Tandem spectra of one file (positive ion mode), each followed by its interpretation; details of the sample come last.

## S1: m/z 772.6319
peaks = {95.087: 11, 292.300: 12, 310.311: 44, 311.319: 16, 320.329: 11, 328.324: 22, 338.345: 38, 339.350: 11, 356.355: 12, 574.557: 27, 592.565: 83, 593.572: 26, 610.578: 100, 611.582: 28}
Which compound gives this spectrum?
Probably HexCer 38:1;O3, C44H85NO9, as [M+H]+. Confidence 0.79. Retention time: 4.8 min.
Peak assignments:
- 95.087 C7H11+
- 292.300 C20H38N+
- 310.311 C20H40NO+
- 320.329 C22H42N+
- 328.324 C20H42NO2+
- 338.345 C22H44NO+
- 356.355 C22H46NO2+
- 574.557 C38H72NO2+
- 592.565 C38H74NO3+
- 610.578 C38H76NO4+

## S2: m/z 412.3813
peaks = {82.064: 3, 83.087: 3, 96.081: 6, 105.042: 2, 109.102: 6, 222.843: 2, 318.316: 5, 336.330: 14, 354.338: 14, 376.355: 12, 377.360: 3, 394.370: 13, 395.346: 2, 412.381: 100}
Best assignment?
Ion formula probably C25H50NO3+. Confidence 0.57. Retention time: 4.4 min.
Peak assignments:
- 82.064 C5H8N+
- 83.087 C6H11+
- 96.081 C6H10N+
- 109.102 C8H13+
- 318.316 C22H40N+ (loss of C3H10O3)
- 336.330 C22H42NO+ (loss of C3H8O2)
- 354.338 C22H44NO2+ (loss of C3H6O)
- 376.355 C25H46NO+ (loss of 2 H2O)
- 394.370 C25H48NO2+ (loss of H2O)
- 412.381 C25H50NO3+ precursor

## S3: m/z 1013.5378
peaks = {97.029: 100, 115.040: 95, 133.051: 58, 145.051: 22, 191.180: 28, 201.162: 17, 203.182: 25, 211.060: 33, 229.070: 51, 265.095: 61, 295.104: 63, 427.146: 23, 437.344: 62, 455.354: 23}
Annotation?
[M+H]+ of C51H80O20; a weak lead is C=C1CCC2(C(=O)O)CCC3(C)C(=CCC4C5(C)CCC(OC6OC(COC7OCC(O)C(OC8OCC(O)C(O)C8O)C7O)C(OC7OCC(O)C(O)C7O)C(O)C6O)C(C)(C)C5CCC43C)C2C1C or something close to it. Class: Prenol lipids. Confidence 0.65. Retention time: 3.2 min.
Possible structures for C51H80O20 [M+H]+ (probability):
- 0.31 C=C1CCC2(C(=O)O)CCC3(C)C(=CCC4C5(C)CCC(OC6OC(COC7OCC(O)C(OC8OCC(O)C(O)C8O)C7O)C(OC7OCC(O)C(O)C7O)C(O)C6O)C(C)(C)C5CCC43C)C2C1C
- 0.69 not listed
Peak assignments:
- 97.029 C5H5O2+
- 115.040 C5H7O3+
- 133.051 C5H9O4+
- 145.051 C6H9O4+
- 191.180 C14H23+
- 201.162 C15H21+
- 211.060 C10H11O5+
- 229.070 C10H13O6+
- 265.095 C10H17O8+
- 295.104 C11H19O9+
- 455.354 C30H47O3+

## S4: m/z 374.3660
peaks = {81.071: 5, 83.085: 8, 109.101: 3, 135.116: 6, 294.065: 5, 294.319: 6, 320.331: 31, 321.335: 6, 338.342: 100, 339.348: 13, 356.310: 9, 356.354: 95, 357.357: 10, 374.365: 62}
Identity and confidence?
Ion formula probably C22H48NO3+. Confidence 0.77. Retention time: 3.1 min.
Peak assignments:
- 81.071 C6H9+
- 83.085 C6H11+
- 135.116 C10H15+
- 294.319 C20H40N+ (loss of C2H8O3)
- 320.331 C22H42N+ (loss of 3 H2O)
- 338.342 C22H44NO+ (loss of 2 H2O)
- 356.354 C22H46NO2+ (loss of H2O)
- 374.365 C22H48NO3+ precursor

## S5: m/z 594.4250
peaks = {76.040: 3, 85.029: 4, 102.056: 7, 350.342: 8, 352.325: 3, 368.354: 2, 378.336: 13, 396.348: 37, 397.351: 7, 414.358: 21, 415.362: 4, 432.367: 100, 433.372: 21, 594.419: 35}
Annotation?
[M+H]+ of C30H59NO10; a weak lead is CC(O)C(CCCCCCCCCCCCCCCCC(O)C(C)NCC(=O)O)OC1OC(CO)C(O)C(O)C1O or something close to it. Class: Fatty Acyls. Confidence 0.52. Retention time: 2.9 min.
Possible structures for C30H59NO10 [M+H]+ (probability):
- 0.15 CC(O)C(CCCCCCCCCCCCCCCCC(O)C(C)NCC(=O)O)OC1OC(CO)C(O)C(O)C1O
- 0.85 not listed
Peak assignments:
- 102.056 C4H8NO2+
- 350.342 C23H44NO+
- 396.348 C24H46NO3+
- 414.358 C24H48NO4+
- 432.367 C24H50NO5+
- 594.419 C30H60NO10+ precursor

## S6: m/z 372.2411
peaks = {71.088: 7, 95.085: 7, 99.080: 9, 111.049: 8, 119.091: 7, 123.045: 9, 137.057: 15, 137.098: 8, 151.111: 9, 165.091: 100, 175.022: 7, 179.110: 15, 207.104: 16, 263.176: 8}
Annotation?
Ion formula probably C19H34NO6+. A better scan would help confirm this. Confidence 0.70. Retention time: 4.0 min.
Peak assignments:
- 95.085 C7H11+
- 99.080 C6H11O+
- 123.045 C7H7O2+
- 151.111 C10H15O+
- 165.091 C10H13O2+
- 175.022 C6H7O6+

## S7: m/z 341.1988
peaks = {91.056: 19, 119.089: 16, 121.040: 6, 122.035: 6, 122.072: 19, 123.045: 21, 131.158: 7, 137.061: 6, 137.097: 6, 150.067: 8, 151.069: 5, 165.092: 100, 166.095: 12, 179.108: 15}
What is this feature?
[M+H]+ of C18H28O6; a weak lead is CCC(C)CC(=O)OC1C(=O)C(CO)=CC(OC(C)=O)C1C(C)C or something close to it. Confidence 0.56. Retention time: 3.8 min.
Possible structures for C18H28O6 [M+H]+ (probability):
- 0.21 CCC(C)CC(=O)OC1C(=O)C(CO)=CC(OC(C)=O)C1C(C)C
- 0.79 not listed
Peak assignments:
- 91.056 C7H7+
- 123.045 C7H7O2+
- 137.061 C8H9O2+
- 137.097 C9H13O+
- 165.092 C10H13O2+
- 179.108 C11H15O2+

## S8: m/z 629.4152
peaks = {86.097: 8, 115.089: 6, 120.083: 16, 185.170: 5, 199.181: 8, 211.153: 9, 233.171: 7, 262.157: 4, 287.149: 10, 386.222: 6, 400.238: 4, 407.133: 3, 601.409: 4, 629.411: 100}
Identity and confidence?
Ion formula probably C32H53N8O5+. Confidence 0.58. Retention time: 2.9 min.
Possible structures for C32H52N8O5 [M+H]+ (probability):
- 0.39 Plactin C, CCC(C)C1NC(=O)C(CC(C)C)NC(=O)C(C(C)C)NC(=O)C(CCCNC(=N)N)NC(=O)C(Cc2ccccc2)NC1=O
- 0.61 not listed
Peak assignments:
- 86.097 C5H12N+
- 199.181 C11H23N2O+
- 233.171 C8H21N6O2+
- 386.222 C20H28N5O3+
- 400.238 C21H30N5O3+
- 629.411 C32H53N8O5+ precursor

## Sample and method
Instrument: Maxis II HD Bruker q-TOF
Preparation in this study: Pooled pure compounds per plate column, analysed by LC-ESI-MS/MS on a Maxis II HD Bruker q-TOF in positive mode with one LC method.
Sample metadata: material: 2,4-dihydroxy-3,5,6-trimethylbenzoic acid; run type: standard
Title: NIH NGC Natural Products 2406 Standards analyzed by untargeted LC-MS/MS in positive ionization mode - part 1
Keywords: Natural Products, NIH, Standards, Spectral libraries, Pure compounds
